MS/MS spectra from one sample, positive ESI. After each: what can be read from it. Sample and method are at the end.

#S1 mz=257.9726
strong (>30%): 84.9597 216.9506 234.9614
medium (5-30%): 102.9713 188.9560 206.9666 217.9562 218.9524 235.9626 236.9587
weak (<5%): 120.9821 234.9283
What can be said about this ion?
Reads as inorganic or metal-containing ion. Observed at 0.2 min.

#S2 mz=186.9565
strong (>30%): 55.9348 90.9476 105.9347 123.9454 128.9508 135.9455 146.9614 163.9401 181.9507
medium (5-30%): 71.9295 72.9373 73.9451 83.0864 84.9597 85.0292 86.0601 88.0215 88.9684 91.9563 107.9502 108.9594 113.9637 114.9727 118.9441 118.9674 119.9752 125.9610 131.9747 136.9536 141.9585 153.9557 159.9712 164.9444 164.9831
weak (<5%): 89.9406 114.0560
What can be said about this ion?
Reads as inorganic or metal-containing ion. Observed at 0.1 min.

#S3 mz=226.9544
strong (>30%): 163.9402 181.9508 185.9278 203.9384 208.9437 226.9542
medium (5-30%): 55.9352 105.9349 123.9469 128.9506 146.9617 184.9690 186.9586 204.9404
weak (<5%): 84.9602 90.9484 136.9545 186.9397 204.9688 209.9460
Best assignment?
Reads as inorganic or metal-containing ion. Observed at 0.1 min.

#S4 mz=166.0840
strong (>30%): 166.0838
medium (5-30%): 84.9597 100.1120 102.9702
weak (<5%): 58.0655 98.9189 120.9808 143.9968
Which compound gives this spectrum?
Ion formula probably C7H13NNaO2+. Another ion of the same compound would help confirm this. Observed at 0.2 min.

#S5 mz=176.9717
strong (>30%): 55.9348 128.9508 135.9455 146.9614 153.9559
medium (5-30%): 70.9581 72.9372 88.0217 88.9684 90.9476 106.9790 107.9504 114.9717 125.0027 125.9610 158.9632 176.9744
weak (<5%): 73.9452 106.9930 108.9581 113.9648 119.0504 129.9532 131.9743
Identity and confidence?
Reads as inorganic or metal-containing ion. Observed at 0.1 min.

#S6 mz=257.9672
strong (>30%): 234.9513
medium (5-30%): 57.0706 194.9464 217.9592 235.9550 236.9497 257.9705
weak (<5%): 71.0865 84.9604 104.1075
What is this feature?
Reads as inorganic or metal-containing ion. Observed at 0.1 min.

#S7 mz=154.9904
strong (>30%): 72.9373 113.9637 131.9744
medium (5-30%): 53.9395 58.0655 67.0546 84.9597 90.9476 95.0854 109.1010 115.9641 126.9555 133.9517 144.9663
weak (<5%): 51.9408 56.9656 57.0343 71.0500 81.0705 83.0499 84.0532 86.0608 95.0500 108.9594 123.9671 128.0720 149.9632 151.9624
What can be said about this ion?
Reads as inorganic or metal-containing ion. Observed at 0.1 min.

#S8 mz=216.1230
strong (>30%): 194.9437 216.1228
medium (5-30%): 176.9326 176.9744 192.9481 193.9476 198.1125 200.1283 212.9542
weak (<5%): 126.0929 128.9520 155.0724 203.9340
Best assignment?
Ion formula probably C10H18NO4+. A better scan would help confirm this. Much of the strong signal is not assigned to this ion. Observed at 0.1 min.

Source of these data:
Sample origin: Homo sapiens
Instrument: Q Exactive
Preparation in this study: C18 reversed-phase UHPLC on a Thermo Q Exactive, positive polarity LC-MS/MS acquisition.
Material: blood plasma
Method: C18 RP-UHPLC, positive mode, Q Exactive
Project: ONR HumanStudy
